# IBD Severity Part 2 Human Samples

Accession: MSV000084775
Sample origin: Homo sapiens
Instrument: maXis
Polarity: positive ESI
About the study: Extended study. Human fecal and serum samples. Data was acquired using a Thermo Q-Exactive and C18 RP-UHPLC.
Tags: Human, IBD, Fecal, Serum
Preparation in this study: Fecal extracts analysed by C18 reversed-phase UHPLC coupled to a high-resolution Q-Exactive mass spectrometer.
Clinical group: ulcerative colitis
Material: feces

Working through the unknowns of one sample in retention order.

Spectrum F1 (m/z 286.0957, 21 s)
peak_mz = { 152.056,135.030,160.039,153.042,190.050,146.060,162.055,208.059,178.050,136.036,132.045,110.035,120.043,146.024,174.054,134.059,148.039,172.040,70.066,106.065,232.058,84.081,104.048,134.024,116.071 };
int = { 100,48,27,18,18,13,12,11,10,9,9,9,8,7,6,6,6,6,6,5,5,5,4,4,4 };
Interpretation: Tentative composition C12H16NO7+. A better scan would help confirm this.
Peaks: 232.058 = C12H10NO4+; 208.059 = C10H10NO4+; 190.050 = C10H8NO3+; 178.050 = C9H8NO3+; 174.054 = C10H8NO2+; 172.040 = C10H6NO2+; 162.055 = C9H8NO2+; 160.039 = C9H6NO2+; 152.056 = C4H10NO5+; 148.039 = C8H6NO2+; 146.060 = C9H8NO+; 134.059 = C8H8NO+; 134.024 = C7H4NO2+; 132.045 = C8H6NO+; 120.043 = C7H6NO+; 106.065 = C7H8N+; 104.048 = C7H6N+; 84.081 = C5H10N+; 70.066 = C4H8N+

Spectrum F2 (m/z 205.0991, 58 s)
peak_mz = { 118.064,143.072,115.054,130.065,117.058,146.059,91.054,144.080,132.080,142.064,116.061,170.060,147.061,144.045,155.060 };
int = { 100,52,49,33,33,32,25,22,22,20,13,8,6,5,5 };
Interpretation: Likely formula C11H12N2O2 ([M+H]+, ion C11H13N2O2+). Class: Indoles and derivatives.
Peaks: 170.060 = C11H8NO+; 155.060 = C10H7N2+; 146.059 = C9H8NO+; 144.080 = C10H10N+; 144.045 = C9H6NO+; 142.064 = C10H8N+; 132.080 = C9H10N+; 130.065 = C9H8N+; 118.064 = C8H8N+; 115.054 = C9H7+; 91.054 = C7H7+
Ranked candidates for C11H12N2O2 [M+H]+: Tryptophan, NC(Cc1c[nH]c2ccccc12)C(=O)O 0.16; other 0.84

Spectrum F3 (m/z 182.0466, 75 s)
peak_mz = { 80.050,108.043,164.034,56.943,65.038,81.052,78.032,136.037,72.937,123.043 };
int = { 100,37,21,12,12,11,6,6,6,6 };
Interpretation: Likely formula C8H7NO4 ([M+H]+, ion C8H8NO4+).
Peaks: 164.034 = C8H6NO3+; 136.037 = C7H6NO2+; 123.043 = C7H7O2+; 108.043 = C6H6NO+; 80.050 = C5H6N+; 78.032 = C5H4N+; 65.038 = C5H5+

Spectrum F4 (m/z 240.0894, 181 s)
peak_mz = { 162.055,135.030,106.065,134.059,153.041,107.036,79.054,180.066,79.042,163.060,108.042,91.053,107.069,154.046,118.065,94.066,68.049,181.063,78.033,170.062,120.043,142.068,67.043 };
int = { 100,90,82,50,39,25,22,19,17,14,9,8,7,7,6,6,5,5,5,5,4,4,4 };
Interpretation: Tentative composition C11H14NO5+. A better scan would help confirm this.
Peaks: 180.066 = C9H10NO3+; 162.055 = C9H8NO2+; 134.059 = C8H8NO+; 120.043 = C7H6NO+; 118.065 = C8H8N+; 106.065 = C7H8N+; 94.066 = C6H8N+; 91.053 = C7H7+; 79.054 = C6H7+; 78.033 = C5H4N+; 68.049 = C4H6N+

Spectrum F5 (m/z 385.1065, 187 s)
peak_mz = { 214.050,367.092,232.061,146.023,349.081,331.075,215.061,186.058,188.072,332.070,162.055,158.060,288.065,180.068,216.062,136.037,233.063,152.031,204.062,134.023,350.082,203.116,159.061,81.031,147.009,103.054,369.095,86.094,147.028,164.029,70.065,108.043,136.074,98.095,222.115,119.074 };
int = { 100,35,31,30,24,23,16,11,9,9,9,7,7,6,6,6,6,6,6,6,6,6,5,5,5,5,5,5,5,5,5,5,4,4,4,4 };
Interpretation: Tentative composition C19H17N2O7+.
Peaks: 367.092 = C19H15N2O6+; 349.081 = C19H13N2O5+; 288.065 = C18H10NO3+; 232.061 = C12H10NO4+; 214.050 = C12H8NO3+; 188.072 = C11H10NO2+; 162.055 = C9H8NO2+; 158.060 = C10H8NO+; 136.074 = C8H10NO+; 136.037 = C7H6NO2+; 134.023 = C7H4NO2+; 108.043 = C6H6NO+; 103.054 = C8H7+; 81.031 = C5H5O+; 70.065 = C4H8N+

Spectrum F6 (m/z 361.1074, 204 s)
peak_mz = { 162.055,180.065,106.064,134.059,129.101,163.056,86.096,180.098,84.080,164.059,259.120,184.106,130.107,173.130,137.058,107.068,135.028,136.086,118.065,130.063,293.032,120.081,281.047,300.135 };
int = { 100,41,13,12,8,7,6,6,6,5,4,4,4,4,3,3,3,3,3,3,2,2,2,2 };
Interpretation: Likely formula C17H16N2O7 ([M+H]+, ion C17H17N2O7+).
Peaks: 180.065 = C9H10NO3+; 162.055 = C9H8NO2+; 134.059 = C8H8NO+; 106.064 = C7H8N+; 84.080 = C5H10N+

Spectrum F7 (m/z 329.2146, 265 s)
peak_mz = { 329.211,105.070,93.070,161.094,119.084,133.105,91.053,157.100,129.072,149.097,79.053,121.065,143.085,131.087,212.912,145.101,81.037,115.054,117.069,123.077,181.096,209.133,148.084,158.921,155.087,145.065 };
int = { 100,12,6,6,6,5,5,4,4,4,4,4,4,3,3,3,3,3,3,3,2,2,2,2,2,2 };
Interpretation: Tentative composition C21H29O3+.
Peaks: 329.211 = precursor; 209.133 = C16H17+; 161.094 = C11H13O+; 157.100 = C12H13+; 145.101 = C11H13+; 145.065 = C10H9O+; 143.085 = C11H11+; 121.065 = C8H9O+; 119.084 = C9H11+; 117.069 = C9H9+; 115.054 = C9H7+; 105.070 = C8H9+; 93.070 = C7H9+; 91.053 = C7H7+; 79.053 = C6H7+
Ranked candidates for C21H28O3 [M+H]+: C#CC1(O)CCC2C3C(=O)CC4=CC(O)CCC4(C)C3CCC21C 0.08; Pyrethrin I, C=CC=CCC1=C(C)C(OC(=O)C2C(C=C(C)C)C2(C)C)CC1=O 0.08; C#CC1(O)CCC2C3CCC45OC4C(=O)CCC5C3CCC21CC 0.05; C#CC1(O)CCC2C3C(O)C=C4CC(=O)CCC4(C)C3CCC21C 0.04; C#CC1(O)CCC2C3CC(O)C4=CC(=O)CCC4C3CCC21CC 0.03; other 0.72

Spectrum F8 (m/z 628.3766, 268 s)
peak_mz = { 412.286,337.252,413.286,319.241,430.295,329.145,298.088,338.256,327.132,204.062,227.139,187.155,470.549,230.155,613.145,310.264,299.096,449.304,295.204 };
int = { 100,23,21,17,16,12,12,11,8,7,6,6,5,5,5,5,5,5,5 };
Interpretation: Likely formula C32H53NO11 ([M+H]+, ion C32H54NO11+). Class: Steroids and steroid derivatives. A better scan would help confirm this.
Peaks: 430.295 = C26H40NO4+; 413.286 = C23H41O6+; 412.286 = C19H42NO8+; 338.256 = C16H36NO6+; 337.252 = C24H33O+; 329.145 = C12H25O10+; 319.241 = C24H31+; 299.096 = C10H19O10+; 295.204 = C21H27O+; 230.155 = C15H20NO+; 227.139 = C16H19O+
Ranked candidates for C32H53NO11 [M+H]+: CC(CCC(=O)NCC(=O)O)C1CCC2C3C(O)CC4CC(OC5OC(CO)C(O)C(O)C5O)CCC4(C)C3CC(O)C12C (in silico) 0.14; other 0.86

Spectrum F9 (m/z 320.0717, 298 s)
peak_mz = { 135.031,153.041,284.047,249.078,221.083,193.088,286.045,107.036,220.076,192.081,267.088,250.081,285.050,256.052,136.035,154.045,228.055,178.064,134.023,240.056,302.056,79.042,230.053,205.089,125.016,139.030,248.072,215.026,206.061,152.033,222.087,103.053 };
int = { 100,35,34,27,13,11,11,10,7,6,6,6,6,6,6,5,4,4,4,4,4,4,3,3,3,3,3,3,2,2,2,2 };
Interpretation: Probably not a sample metabolite as such: calcium adduct ion, CaC13H18N3O2S+.

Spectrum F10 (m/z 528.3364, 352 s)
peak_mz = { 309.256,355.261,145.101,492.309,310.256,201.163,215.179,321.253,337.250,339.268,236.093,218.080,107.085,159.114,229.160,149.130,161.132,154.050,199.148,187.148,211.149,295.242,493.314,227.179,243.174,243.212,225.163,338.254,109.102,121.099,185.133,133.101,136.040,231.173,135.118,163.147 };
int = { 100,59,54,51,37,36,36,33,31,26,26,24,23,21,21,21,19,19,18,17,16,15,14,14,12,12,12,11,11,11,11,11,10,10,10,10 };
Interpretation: Likely formula C31H45NO6 ([M+H]+, ion C31H46NO6+).
Peaks: 492.309 = C31H42NO4+; 355.261 = C24H35O2+; 339.268 = C24H35O+; 337.250 = C24H33O+; 321.253 = C24H33+; 309.256 = C23H33+; 295.242 = C22H31+; 243.212 = C18H27+; 243.174 = C17H23O+; 236.093 = C12H14NO4+; 231.173 = C16H23O+; 229.160 = C16H21O+; 227.179 = C17H23+; 225.163 = C17H21+; 218.080 = C12H12NO3+; 215.179 = C16H23+; 211.149 = C16H19+; 201.163 = C15H21+; 199.148 = C15H19+; 187.148 = C14H19+; 185.133 = C14H17+; 163.147 = C12H19+; 161.132 = C12H17+; 159.114 = C12H15+; 154.050 = C7H8NO3+; 149.130 = C11H17+; 145.101 = C11H13+; 136.040 = C7H6NO2+; 135.118 = C10H15+; 133.101 = C10H13+; 121.099 = C9H13+; 109.102 = C8H13+; 107.085 = C8H11+
Ranked candidates for C31H45NO6 [M+H]+: CC(CCC(=O)Nc1ccc(O)c(C(=O)O)c1)C1CCC2C3CCC4CC(O)CCC4(C)C3CC(O)C12C (in silico) 0.15; CC(CCC(=O)Nc1ccc(O)c(C(=O)O)c1)C1CCC2C3C(O)CC4CC(O)CCC4(C)C3CCC12C 0.06; other 0.79

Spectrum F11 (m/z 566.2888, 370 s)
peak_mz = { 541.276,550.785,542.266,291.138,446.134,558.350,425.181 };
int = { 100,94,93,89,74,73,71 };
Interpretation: Tentative composition C31H45KNO6+. Another ion of the same compound would help confirm this.
